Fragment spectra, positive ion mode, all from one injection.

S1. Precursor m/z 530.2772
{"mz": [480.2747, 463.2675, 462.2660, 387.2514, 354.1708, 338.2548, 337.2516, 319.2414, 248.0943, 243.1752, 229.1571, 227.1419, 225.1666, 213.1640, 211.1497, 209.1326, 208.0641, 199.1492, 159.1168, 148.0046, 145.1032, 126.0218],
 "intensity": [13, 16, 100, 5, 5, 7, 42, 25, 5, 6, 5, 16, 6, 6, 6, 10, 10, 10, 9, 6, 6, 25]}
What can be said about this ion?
Tentative composition C26H44NO8S+. Another ion of the same compound would help confirm this. Estimated probability 0.78. Elutes at 2.2 min.
Assigned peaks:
  126.0218: C2H8NO3S+
  159.1168: C12H15+
  199.1492: C15H19+
  208.0641: C7H14NO4S+
  209.1326: C16H17+
  213.1640: C16H21+
  225.1666: C14H25S+
  243.1752: C17H23O+
  248.0943: C10H18NO4S+
  319.2414: C24H31+
  337.2516: C24H33O+

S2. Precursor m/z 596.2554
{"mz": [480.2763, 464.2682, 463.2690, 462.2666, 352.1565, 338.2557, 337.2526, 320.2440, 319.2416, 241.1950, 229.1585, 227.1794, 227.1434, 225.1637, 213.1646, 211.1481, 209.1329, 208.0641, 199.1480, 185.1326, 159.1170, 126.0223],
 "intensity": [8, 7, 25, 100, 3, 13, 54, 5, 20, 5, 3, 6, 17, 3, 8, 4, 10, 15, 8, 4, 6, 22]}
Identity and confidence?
[M+H]+ of C26H45NO10S2; a weak lead is 3-Sulfocholyltaurine, CC(CCC(=O)NCCS(=O)(=O)O)C1CCC2C3C(O)CC4CC(OS(=O)(=O)O)CCC4(C)C3CC(O)C12C or something close to it. Class: Steroids and steroid derivatives. Estimated probability 0.53. Elutes at 2.1 min.
Assigned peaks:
  126.0223: C2H8NO3S+
  159.1170: C12H15+
  185.1326: C14H17+
  199.1480: C15H19+
  208.0641: C7H14NO4S+
  209.1329: C16H17+
  211.1481: C16H19+
  213.1646: C16H21+
  227.1434: C16H19O+
  227.1794: C17H23+
  241.1950: C18H25+
  319.2416: C24H31+
  337.2526: C24H33O+
Candidates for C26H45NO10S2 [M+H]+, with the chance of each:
  40% 3-Sulfocholyltaurine, CC(CCC(=O)NCCS(=O)(=O)O)C1CCC2C3C(O)CC4CC(OS(=O)(=O)O)CCC4(C)C3CC(O)C12C
  13% CC(CCC(=O)NCCS(=O)(=O)O)C1CCC2C3C(OS(=O)(=O)O)CC4CC(O)CCC4(C)C3CC(O)C12C
  6% CC(CCC(=O)NCCS(=O)(=O)O)C1CCC2C3C(OS(=O)(=O)O)C(O)C4CC(O)CCC4(C)C3CCC12C
  41% not listed

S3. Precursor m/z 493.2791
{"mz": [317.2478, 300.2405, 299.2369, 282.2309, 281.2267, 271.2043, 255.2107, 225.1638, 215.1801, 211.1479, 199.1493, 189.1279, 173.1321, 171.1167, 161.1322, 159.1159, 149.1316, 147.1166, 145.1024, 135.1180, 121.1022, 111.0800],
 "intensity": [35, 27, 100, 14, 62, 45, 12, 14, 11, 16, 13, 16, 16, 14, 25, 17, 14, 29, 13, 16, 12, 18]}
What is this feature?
Tentative composition C27H41O8+. Estimated probability 0.73. Elutes at 2.4 min.
Assigned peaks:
  111.0800: C7H11O+
  121.1022: C9H13+
  135.1180: C10H15+
  145.1024: C11H13+
  147.1166: C11H15+
  161.1322: C12H17+
  171.1167: C13H15+
  173.1321: C13H17+
  189.1279: C13H17O+
  199.1493: C15H19+
  211.1479: C16H19+
  215.1801: C16H23+
  225.1638: C17H21+
  255.2107: C19H27+
  281.2267: C21H29+
  299.2369: C21H31O+
  317.2478: C21H33O2+
Candidates, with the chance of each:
  9% CC(=O)C1CCC2C3CC=C4CC(OC5OC(C(=O)O)C(O)C(O)C5O)CCC4(C)C3CCC12C as [M+H]+ (in silico)
  3% 17alpha-hydroxypregnanolone glucuronide, CC(=O)C1(O)CCC2C3CCC4CC(OC5OC(C(=O)O)C(O)C(O)C5O)CCC4(C)C3CCC21C as [M+H-H2O]+
  88% not listed

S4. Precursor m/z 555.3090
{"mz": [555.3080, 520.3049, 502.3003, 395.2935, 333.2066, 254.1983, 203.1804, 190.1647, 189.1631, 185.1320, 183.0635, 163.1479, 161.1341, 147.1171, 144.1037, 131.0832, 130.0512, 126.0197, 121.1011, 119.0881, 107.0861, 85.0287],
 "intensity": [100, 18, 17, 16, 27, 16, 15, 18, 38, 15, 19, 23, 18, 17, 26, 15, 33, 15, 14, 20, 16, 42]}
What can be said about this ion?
Tentative composition C28H47N2O7S+. A better scan would help confirm this. Elutes at 2.6 min.

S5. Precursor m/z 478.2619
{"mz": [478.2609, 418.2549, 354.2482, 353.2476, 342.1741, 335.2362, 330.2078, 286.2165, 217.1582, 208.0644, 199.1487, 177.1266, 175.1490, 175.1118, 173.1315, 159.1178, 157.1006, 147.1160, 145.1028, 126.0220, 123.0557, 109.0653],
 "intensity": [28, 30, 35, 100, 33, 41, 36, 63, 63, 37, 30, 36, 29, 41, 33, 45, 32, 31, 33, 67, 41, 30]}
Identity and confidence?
C26H40NO5S+; most likely C26H39NO5S as [M+H]+. No structure assigned. Estimated probability 0.79. Elutes at 2.6 min.
Assigned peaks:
  109.0653: C7H9O+
  126.0220: C2H8NO3S+
  157.1006: C12H13+
  159.1178: C12H15+
  175.1118: C12H15O+
  175.1490: C13H19+
  199.1487: C15H19+
  208.0644: C7H14NO4S+
  217.1582: C15H21O+
  286.2165: C19H28NO+
  330.2078: C20H28NO3+
  335.2362: C24H31O+
  342.1741: C17H28NO4S+
  353.2476: C24H33O2+
  418.2549: C25H38O3S+•
  478.2609: C26H40NO5S+ (precursor)
Candidates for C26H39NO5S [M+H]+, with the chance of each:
  16% CC(CCC(=O)NCCS(=O)(=O)O)C1CCC2C3C=CC4=CC(=O)CCC4(C)C3CCC12C (in silico)
  84% not listed

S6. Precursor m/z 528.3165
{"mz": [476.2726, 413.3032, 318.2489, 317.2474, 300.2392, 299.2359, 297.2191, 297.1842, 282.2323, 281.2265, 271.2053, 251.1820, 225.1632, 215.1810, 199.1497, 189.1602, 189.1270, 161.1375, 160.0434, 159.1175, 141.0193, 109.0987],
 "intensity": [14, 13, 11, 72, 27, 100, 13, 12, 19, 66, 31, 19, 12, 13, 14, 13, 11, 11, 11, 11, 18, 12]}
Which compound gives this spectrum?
Tentative composition C27H46NO9+. A better scan would help confirm this. Elutes at 2.4 min.

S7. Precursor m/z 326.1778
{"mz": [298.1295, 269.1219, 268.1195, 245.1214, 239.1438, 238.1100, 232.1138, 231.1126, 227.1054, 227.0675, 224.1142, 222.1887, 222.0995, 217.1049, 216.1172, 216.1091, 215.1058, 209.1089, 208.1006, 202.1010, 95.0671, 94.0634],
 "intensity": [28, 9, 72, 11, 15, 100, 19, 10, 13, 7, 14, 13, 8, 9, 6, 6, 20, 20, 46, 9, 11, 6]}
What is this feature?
Tentative composition C17H28NO3S+. Another ion of the same compound would help confirm this. Much of the strong signal is not assigned to this ion. Elutes at 2.6 min.

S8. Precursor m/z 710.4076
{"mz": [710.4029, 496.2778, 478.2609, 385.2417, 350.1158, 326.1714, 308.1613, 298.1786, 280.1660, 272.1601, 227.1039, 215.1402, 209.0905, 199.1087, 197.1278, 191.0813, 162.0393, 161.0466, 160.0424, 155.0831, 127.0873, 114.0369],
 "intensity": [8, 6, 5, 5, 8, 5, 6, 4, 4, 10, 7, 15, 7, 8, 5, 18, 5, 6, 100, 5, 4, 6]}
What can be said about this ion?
C33H56N7O10+; most likely C33H55N7O10 as [M+H]+. No structure assigned. Much of the strong signal is not assigned to this ion. Elutes at 2.0 min.

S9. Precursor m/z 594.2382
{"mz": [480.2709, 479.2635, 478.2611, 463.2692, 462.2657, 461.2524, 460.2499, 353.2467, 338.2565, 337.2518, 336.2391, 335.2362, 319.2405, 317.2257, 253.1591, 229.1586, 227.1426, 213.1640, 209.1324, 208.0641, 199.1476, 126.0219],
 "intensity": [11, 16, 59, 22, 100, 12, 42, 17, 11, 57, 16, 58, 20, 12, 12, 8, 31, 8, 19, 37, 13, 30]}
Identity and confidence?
Tentative composition C26H44NO10S2+. Estimated probability 0.64. Elutes at 2.0 min.
Assigned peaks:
  126.0219: C2H8NO3S+
  199.1476: C15H19+
  208.0641: C7H14NO4S+
  209.1324: C16H17+
  213.1640: C16H21+
  227.1426: C16H19O+
  229.1586: C16H21O+
  253.1591: C18H21O+
  317.2257: C24H29+
  335.2362: C24H31O+
  337.2518: C24H33O+
  353.2467: C24H33O2+
  460.2499: C23H40O7S+•
  480.2709: C26H40O8+•
Candidates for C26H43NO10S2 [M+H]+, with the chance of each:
  30% CC(CCC(=O)NCCS(=O)(=O)O)C1CCC2C3C(O)C=C4CC(OS(=O)(=O)O)CCC4(C)C3CC(O)C12C
  70% not listed

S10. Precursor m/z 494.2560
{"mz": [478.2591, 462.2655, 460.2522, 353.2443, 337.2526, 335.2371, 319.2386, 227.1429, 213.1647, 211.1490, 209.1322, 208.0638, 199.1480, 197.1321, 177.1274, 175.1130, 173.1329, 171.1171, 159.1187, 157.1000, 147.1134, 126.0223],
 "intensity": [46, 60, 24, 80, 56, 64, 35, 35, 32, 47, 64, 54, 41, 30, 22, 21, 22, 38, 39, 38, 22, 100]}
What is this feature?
Tentative composition C26H40NO6S+. Another ion of the same compound would help confirm this. Estimated probability 0.86. Elutes at 2.3 min.
Assigned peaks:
  126.0223: C2H8NO3S+
  171.1171: C13H15+
  173.1329: C13H17+
  175.1130: C12H15O+
  177.1274: C12H17O+
  197.1321: C15H17+
  199.1480: C15H19+
  208.0638: C7H14NO4S+
  209.1322: C16H17+
  211.1490: C16H19+
  213.1647: C16H21+
  227.1429: C16H19O+
  335.2371: C24H31O+
  337.2526: C24H33O+

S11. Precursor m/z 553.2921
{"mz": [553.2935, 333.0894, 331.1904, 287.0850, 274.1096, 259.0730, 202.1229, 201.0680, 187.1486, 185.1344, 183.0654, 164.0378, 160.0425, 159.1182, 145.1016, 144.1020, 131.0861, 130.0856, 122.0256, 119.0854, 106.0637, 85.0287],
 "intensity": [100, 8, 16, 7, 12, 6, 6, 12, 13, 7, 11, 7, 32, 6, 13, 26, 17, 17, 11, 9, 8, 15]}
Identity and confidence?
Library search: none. No confident formula. By mass alone: 145.1016 C11H13+, 131.0861 C10H11+, 119.0854 C9H11+, 85.0287 C4H5O2+. Elutes at 2.5 min.

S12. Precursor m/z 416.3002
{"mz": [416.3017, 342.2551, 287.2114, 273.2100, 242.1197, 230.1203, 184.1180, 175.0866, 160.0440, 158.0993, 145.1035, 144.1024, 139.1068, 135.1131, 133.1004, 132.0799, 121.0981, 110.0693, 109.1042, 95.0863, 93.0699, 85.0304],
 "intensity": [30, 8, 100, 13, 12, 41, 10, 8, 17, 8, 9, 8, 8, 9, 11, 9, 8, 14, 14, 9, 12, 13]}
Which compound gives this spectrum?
Tentative composition C22H42NO6+. A better scan would help confirm this. Elutes at 2.5 min.

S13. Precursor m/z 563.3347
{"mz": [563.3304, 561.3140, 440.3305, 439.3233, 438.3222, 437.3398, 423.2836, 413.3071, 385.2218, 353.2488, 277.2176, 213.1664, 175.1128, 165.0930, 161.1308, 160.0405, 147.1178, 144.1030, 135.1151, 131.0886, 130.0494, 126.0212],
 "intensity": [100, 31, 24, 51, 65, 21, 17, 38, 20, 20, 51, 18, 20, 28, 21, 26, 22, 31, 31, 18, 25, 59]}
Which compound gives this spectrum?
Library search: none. No confident formula. By mass alone: 147.1178 C11H15+, 144.1030 C7H14NO2+, 130.0494 C5H8NO3+. Elutes at 2.5 min.

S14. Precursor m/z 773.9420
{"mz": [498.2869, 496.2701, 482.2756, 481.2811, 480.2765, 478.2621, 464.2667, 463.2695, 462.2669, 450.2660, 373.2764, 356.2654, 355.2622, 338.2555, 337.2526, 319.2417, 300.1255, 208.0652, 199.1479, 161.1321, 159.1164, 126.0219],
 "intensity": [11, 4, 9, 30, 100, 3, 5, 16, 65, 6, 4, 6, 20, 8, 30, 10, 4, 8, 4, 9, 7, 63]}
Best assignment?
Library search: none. No confident formula. By mass alone: 161.1321 C12H17+, 159.1164 C12H15+. Elutes at 2.2 min.

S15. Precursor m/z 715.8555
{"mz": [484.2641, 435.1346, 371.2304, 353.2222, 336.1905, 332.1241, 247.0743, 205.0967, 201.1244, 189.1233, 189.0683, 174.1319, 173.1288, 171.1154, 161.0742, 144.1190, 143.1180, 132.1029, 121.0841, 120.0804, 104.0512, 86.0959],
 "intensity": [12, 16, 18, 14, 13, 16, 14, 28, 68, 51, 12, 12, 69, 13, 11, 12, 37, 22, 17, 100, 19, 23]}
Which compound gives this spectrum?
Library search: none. No confident formula. By mass alone: 132.1029 C6H14NO2+, 120.0804 C8H10N+, 86.0959 C5H12N+. Possible markers: 120.0804 (phenylalanine immonium), 86.0959 (leucine or isoleucine immonium). Elutes at 2.5 min.

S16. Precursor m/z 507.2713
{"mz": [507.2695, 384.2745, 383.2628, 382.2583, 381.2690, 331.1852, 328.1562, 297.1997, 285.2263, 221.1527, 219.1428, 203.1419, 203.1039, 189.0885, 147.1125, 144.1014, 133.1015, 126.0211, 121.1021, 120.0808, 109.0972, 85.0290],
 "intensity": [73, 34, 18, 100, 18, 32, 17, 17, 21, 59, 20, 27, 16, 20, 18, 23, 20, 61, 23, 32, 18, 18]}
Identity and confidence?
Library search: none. No confident formula. By mass alone: 147.1125 C6H15N2O2+, 133.1015 C10H13+, 121.1021 C9H13+, 120.0808 C8H10N+, 85.0290 C4H5O2+. Possible markers: 120.0808 (phenylalanine immonium). Elutes at 2.2 min.

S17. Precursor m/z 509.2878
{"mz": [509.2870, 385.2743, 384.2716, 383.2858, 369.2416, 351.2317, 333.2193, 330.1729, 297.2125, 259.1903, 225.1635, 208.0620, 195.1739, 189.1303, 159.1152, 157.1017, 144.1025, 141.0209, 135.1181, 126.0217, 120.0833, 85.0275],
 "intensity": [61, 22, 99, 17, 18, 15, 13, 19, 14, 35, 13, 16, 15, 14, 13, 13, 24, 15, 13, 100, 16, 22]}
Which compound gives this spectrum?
C23H45N2O8S+; most likely C23H44N2O8S as [M+H]+. No structure assigned. Estimated probability 0.87. Elutes at 2.2 min.
Assigned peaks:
  126.0217: C2H8NO3S+
  135.1181: C10H15+
  144.1025: C7H14NO2+
  157.1017: C12H13+
  189.1303: C10H21OS+
  195.1739: C13H23O+
  208.0620: C10H10NO4+
  225.1635: C17H21+
  259.1903: C14H27O4+
  330.1729: C16H28NO4S+
  351.2317: C16H35N2O4S+
  369.2416: C16H37N2O5S+
  509.2870: C23H45N2O8S+ (precursor)
Candidates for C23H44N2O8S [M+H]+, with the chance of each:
  22% C[N+](C)(C)CC(CC(=O)[O-])OC(=O)CCCCCCCCCCCCC(=O)NCCS(=O)(=O)O (in silico)
  78% not listed

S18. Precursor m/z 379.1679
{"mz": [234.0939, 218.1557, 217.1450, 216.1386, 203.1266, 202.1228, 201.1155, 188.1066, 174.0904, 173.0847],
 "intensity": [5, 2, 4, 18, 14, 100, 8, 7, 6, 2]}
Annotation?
C19H27N2O4S+; most likely C19H26N2O4S as [M+H]+. No structure assigned. A better scan would help confirm this. Estimated probability 0.73. Elutes at 2.3 min.
Assigned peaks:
  188.1066: C12H14NO+
  202.1228: C13H16NO+
  216.1386: C14H18NO+
  234.0939: C13H16NOS+

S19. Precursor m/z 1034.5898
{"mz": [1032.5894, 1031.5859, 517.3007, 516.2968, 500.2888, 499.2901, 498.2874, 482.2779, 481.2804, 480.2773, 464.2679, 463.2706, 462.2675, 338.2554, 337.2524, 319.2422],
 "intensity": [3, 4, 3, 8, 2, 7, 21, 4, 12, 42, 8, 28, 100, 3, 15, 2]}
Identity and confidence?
C46H92N5O16S2+; most likely C23H44N2O8S as [2M+NH4]+. No structure assigned. Another ion of the same compound would help confirm this. Estimated probability 0.73. Elutes at 2.2 min.

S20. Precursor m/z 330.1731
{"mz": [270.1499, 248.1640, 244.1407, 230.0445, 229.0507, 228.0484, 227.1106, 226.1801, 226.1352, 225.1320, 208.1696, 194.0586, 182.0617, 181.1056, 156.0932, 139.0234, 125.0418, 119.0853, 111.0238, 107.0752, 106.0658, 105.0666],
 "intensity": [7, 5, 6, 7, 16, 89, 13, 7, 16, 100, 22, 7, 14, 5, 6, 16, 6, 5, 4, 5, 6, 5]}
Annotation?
Tentative composition C16H28NO4S+. A better scan would help confirm this. Estimated probability 0.75. Elutes at 2.4 min.
Assigned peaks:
  106.0658: C7H8N+
  119.0853: C9H11+
  125.0418: C7H9S+
  181.1056: C11H17S+
  208.1696: C13H22NO+
  225.1320: C13H21OS+
  226.1801: C13H24NO2+
  227.1106: C12H19O2S+
  248.1640: C15H22NO2+ loss of CH6O2S

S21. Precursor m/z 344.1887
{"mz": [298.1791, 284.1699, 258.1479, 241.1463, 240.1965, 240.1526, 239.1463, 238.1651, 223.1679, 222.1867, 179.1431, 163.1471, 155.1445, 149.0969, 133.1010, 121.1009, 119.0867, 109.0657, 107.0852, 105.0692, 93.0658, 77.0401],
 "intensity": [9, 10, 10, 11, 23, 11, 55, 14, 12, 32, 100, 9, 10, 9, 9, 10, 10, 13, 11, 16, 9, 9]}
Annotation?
Tentative composition C17H30NO4S+. Estimated probability 0.87. Elutes at 2.5 min.
Assigned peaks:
  105.0692: C8H9+
  107.0852: C8H11+
  109.0657: C7H9O+
  119.0867: C9H11+
  121.1009: C9H13+
  133.1010: C10H13+
  149.0969: C10H13O+
  179.1431: C12H19O+
  222.1867: C14H24NO+
  239.1463: C14H23OS+
  240.1965: C14H26NO2+
  241.1463: C16H19NO+•
  284.1699: C15H26NO2S+ loss of C2H4O2
Candidates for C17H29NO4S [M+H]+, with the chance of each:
  21% CCC12CC3CC(O)(C1)CC(C(=O)NCCS(=O)(=O)CC)(C3)C2
  5% CC1(C)C2CC(CC=CCCCC(=O)O)C(NS(C)(=O)=O)C1C2
  74% not listed

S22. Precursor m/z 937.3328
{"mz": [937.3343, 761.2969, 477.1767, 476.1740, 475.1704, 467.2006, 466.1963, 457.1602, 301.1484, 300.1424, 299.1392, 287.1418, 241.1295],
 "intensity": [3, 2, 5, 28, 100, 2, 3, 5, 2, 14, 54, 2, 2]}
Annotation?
[M+H]+ of C45H52N4O18; a weak lead is Bilirubin diglucuronide, C=CC1=C(C)C(=Cc2[nH]c(Cc3[nH]c(C=C4NC(=O)C(C)=C4C=C)c(C)c3CCC(=O)OC3OC(C(=O)O)C(O)C(O)C3O)c(CCC(=O)OC3OC(C(=O)O)C(O)C(O)C3O)c2C)NC1=O or something close to it. Estimated probability 0.52. Elutes at 2.4 min.
Assigned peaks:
  299.1392: C17H19N2O3+
  937.3343: C45H53N4O18+ (precursor)
Candidates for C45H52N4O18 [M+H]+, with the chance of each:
  30% Bilirubin diglucuronide, C=CC1=C(C)C(=Cc2[nH]c(Cc3[nH]c(C=C4NC(=O)C(C)=C4C=C)c(C)c3CCC(=O)OC3OC(C(=O)O)C(O)C(O)C3O)c(CCC(=O)OC3OC(C(=O)O)C(O)C(O)C3O)c2C)NC1=O
  4% C=CC1=C(C)C(OC(=O)C2OC(O)C(O)C(O)C2O)=NC1=Cc1[nH]c(Cc2[nH]c(C=C3N=C(OC(=O)C4OC(O)C(O)C(O)C4O)C(C=C)=C3C)c(C)c2CCC(=O)O)c(CCC(=O)O)c1C
  66% not listed

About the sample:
Species: Mus musculus
Mass spectrometer: impact
Genotype: ApoE knockout
Material: feces
Dataset: ApoE-Knockout Mice Hypoxia Antibiotics
Accession: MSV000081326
